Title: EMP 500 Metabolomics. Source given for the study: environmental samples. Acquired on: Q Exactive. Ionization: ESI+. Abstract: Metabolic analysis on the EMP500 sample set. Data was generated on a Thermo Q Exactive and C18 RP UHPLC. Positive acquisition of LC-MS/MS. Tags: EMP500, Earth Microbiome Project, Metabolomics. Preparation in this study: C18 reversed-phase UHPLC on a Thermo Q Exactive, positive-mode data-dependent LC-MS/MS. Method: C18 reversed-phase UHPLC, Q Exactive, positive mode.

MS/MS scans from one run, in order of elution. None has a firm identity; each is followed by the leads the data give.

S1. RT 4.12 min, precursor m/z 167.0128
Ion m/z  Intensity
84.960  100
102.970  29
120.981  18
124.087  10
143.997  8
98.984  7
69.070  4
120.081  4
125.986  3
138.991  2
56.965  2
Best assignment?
Reads as inorganic or metal-containing ion. Estimated probability 0.80.

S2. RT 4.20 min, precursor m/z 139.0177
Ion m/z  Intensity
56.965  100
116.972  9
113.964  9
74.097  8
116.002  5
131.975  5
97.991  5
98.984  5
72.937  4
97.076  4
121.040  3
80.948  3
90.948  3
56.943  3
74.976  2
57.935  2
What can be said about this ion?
Reads as inorganic or metal-containing ion. Estimated probability 0.80.

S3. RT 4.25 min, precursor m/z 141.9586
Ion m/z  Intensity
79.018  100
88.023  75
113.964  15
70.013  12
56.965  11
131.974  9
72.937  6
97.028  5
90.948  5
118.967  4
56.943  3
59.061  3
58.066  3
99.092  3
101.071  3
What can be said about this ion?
Reads as inorganic or metal-containing ion. This scan alone may not settle the call. Estimated probability 0.78.

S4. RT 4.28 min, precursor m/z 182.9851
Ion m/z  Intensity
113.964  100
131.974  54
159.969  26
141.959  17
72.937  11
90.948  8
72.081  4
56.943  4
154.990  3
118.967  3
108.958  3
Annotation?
Reads as inorganic or metal-containing ion. Estimated probability 0.80.

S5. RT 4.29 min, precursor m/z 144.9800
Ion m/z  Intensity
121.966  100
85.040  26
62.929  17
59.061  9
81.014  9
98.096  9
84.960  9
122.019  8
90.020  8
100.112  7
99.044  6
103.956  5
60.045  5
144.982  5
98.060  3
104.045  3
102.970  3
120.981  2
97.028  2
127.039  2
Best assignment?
Formula: undetermined. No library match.

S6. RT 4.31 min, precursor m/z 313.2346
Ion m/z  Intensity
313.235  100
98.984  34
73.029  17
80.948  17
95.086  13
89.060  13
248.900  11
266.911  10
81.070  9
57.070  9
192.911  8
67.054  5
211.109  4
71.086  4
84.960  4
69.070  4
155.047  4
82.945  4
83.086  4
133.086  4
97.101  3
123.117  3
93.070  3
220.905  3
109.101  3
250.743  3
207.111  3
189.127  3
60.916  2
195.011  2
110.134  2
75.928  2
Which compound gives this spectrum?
Small ions: 109.101 C8H13+, 97.101 C7H13+, 95.086 C7H11+, 93.070 C7H9+, 89.060 C4H9O2+, 83.086 C6H11+, 81.070 C6H9+, 73.029 C3H5O2+, 71.086 C5H11+, 69.070 C5H9+, 67.054 C5H7+, 57.070 C4H9+. Formula: undetermined. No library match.

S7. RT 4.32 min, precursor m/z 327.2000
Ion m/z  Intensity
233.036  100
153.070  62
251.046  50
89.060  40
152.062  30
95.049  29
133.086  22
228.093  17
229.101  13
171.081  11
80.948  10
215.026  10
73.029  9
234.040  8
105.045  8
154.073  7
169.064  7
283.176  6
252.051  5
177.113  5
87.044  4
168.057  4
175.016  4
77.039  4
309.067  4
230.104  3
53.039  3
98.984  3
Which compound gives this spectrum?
Composition C14H31O8+; not identified further. This scan alone may not settle the call.

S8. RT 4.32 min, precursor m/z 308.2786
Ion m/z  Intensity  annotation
89.060  100
151.097  85  C6H15O4+
80.948  78
98.984  57
57.070  41  C4H9+
85.101  39  C6H13+
71.086  34  C5H11+
133.086  32
291.253  30  C16H35O4+
82.945  13
87.044  11  C4H7O2+
124.076  8
291.195  7
107.070  7  C4H11O3+
231.827  7
152.070  6
107.085  6  C8H11+
74.060  5
Best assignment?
Tentative composition C16H38NO4+. Estimated probability 0.77.
Ranked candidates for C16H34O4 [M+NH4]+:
- 2-[2-(2-decoxyethoxy)ethoxy]ethanol, CCCCCCCCCCOCCOCCOCCO: 34%
- 2-[2-[2-(8-methylnonoxy)ethoxy]ethoxy]ethanol, CC(C)CCCCCCCOCCOCCOCCO: 4%
- other: 62%

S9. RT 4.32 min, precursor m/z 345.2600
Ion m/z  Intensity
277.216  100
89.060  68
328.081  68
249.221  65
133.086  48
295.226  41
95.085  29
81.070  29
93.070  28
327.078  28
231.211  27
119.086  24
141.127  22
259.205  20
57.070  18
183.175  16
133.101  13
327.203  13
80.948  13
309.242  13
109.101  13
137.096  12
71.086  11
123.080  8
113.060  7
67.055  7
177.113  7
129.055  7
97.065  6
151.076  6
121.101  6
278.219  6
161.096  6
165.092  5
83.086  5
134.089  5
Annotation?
Small ions: 133.101 C10H13+, 121.101 C9H13+, 119.086 C9H11+, 109.101 C8H13+, 95.085 C7H11+, 93.070 C7H9+, 89.060 C4H9O2+, 83.086 C6H11+, 81.070 C6H9+, 71.086 C5H11+, 67.055 C5H7+, 57.070 C4H9+. Formula: undetermined. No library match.

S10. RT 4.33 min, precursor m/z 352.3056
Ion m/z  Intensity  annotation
89.060  100
217.038  51
80.948  38
335.279  37  C18H39O5+
85.101  35  C6H13+
57.070  35  C4H9+
195.123  33  C8H19O5+
71.086  30  C5H11+
133.086  29
181.107  22  C7H17O5+
107.070  18  C4H11O3+
235.050  17
329.163  9
199.028  9
317.170  8
347.172  7
87.044  6  C4H7O2+
90.976  6
57.034  5  C3H5O+
212.248  5
348.176  5
101.060  4  C5H9O2+
82.945  4
Best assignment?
Tentatively 2-[2-[2-(2-decoxyethoxy)ethoxy]ethoxy]ethanol, CCCCCCCCCCOCCOCCOCCOCCO or a related isomer (C18H38O5, [M+NH4]+). Likely class: Organooxygen compounds. Estimated probability 0.58.
Ranked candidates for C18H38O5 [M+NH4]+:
- 2-[2-[2-(2-decoxyethoxy)ethoxy]ethoxy]ethanol, CCCCCCCCCCOCCOCCOCCOCCO: 58%
- 2-[2-[2-[2-(8-methylnonoxy)ethoxy]ethoxy]ethoxy]ethanol, CC(C)CCCCCCCOCCOCCOCCOCCO: 7%
- other: 35%

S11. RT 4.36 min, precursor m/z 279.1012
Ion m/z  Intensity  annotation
223.075  100  C15H11O2+
251.070  56  C16H11O3+
95.086  44
195.080  44  C14H11O+
81.070  40  C6H9+
167.086  38  C13H11+
80.948  29
67.055  28  C5H7+
109.101  22
233.060  18  C16H9O2+
149.024  13  C8H5O3+
123.117  13
137.132  9
179.086  9  C14H11+
224.129  8
177.070  4
69.070  4
224.079  4
165.070  3
121.101  3
178.077  3
91.054  3
173.133  3
83.086  3
131.085  3
177.128  3
107.086  3
149.133  3
243.211  2
261.221  2
97.101  2
93.070  2
237.186  2
Identity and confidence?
Ion C18H15O3+, likely [M+H]+ of C18H14O3; structure open. Estimated probability 0.83.
Ranked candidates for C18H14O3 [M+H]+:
- 2-ethoxy-3-phenylnaphthalene-1,4-dione, CCOC1=C(c2ccccc2)C(=O)c2ccccc2C1=O: 35%
- 2-ethoxy-6-phenylnaphthalene-1,4-dione, CCOC1=CC(=O)c2cc(-c3ccccc3)ccc2C1=O: 5%
- other: 60%

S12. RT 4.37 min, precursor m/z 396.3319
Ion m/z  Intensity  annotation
89.060  100  C4H9O2+
133.086  49  C6H13O3+
85.101  24  C6H13+
71.086  24  C5H11+
57.070  22  C4H9+
239.149  20  C10H23O6+
379.306  19  C20H43O6+
177.112  9  C8H17O4+
73.065  4  C4H9O+
151.096  4  C6H15O4+
107.070  4
229.216  4
83.086  3
195.123  3
99.117  2
141.164  2
90.063  2
Best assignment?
Tentatively 2-[2-[2-[2-(2-decoxyethoxy)ethoxy]ethoxy]ethoxy]ethanol, CCCCCCCCCCOCCOCCOCCOCCOCCO or a related isomer (C20H42O6, [M+NH4]+). Likely class: Organooxygen compounds. Estimated probability 0.53.
Ranked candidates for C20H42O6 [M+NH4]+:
- 2-[2-[2-[2-(2-decoxyethoxy)ethoxy]ethoxy]ethoxy]ethanol, CCCCCCCCCCOCCOCCOCCOCCOCCO: 53%
- CCCCC(C)CCCCOCCOCCOCCOCCOCCO: 6%
- CCCCCCC(C)CCOCCOCCOCCOCCOCCO: 5%
- CC(C)CCCCCCCOCCOCCOCCOCCOCCO: 4%
- CCCCCC(C)CCCOCCOCCOCCOCCOCCO: 4%
- other: 28%

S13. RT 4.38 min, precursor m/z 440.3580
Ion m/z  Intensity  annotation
89.060  100  C4H9O2+
133.086  47  C6H13O3+
71.086  25  C5H11+
85.101  23  C6H13+
57.070  23  C4H9+
423.332  15  C22H47O7+
177.112  14  C8H17O4+
283.175  13  C12H27O7+
229.216  7  C14H29O2+
73.065  6  C4H9O+
107.070  3
99.117  3
83.086  3
117.091  3
141.164  3
87.044  3
185.189  2
273.243  2
239.148  2
195.123  2
Which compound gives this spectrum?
Tentatively CCCCCCCCCCOCCOCCOCCOCCOCCOCCO or a related isomer (C22H46O7, [M+NH4]+). Likely class: Organooxygen compounds. Estimated probability 0.64.
Ranked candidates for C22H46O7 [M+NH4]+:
- CCCCCCCCCCOCCOCCOCCOCCOCCOCCO: 64%
- CC(C)CCCCCCCOCCOCCOCCOCCOCCOCCO: 6%
- other: 30%

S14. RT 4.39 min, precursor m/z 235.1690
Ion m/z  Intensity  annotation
235.169  100  precursor
179.107  22  C11H15O2+ (*c1cc(C=O)cc(C(C)(C)C)c1O)
57.070  18  C4H9+ (*C(C)(C)C)
123.044  1  C7H7O2+
180.110  1
Which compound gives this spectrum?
[M+H]+ of C15H22O2, probably 3,5-Ditert-butyl-4-hydroxybenzaldehyde, CC(C)(C)c1cc(C=O)cc(C(C)(C)C)c1O. Estimated probability 0.88.
Ranked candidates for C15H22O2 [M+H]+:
- 3,5-Ditert-butyl-4-hydroxybenzaldehyde, CC(C)(C)c1cc(C=O)cc(C(C)(C)C)c1O: 88%
- 3,5-Di-tert-butylsalicylaldehyde, CC(C)(C)c1cc(C=O)c(O)c(C(C)(C)C)c1: 6%
- other: 6%

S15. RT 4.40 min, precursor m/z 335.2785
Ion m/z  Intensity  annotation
89.060  100
133.086  30
71.086  26  C5H11+
85.101  26  C6H13+
57.070  24  C4H9+
195.123  18  C8H19O5+
107.070  7  C4H11O3+
177.112  6
151.096  5  C6H15O4+
335.278  5  precursor
73.065  4
83.086  3
What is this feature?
Tentatively 2-[2-[2-(2-decoxyethoxy)ethoxy]ethoxy]ethanol, CCCCCCCCCCOCCOCCOCCOCCO or a related isomer (C18H38O5, [M+H]+). Estimated probability 0.70.
Ranked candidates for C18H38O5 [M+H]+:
- 2-[2-[2-(2-decoxyethoxy)ethoxy]ethoxy]ethanol, CCCCCCCCCCOCCOCCOCCOCCO: 70%
- other: 30%

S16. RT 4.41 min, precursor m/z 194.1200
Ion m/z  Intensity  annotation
194.117  100  precursor
135.044  48  C8H7O2+
58.066  16  C3H8N+
89.060  13
133.086  4
107.049  2  C7H7O+
111.968  2
136.047  2
87.044  2
167.070  2
130.017  1
107.070  1
Best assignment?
Ion C11H16NO2+, likely [M+H]+ of C11H15NO2; structure open. Estimated probability 0.83.
Ranked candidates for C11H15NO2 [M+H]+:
- Butyl 4-aminobenzoate, CCCCOC(=O)c1ccc(N)cc1: 20%
- pentyl pyridine-4-carboxylate, CCCCCOC(=O)c1ccncc1: 4%
- other: 76%
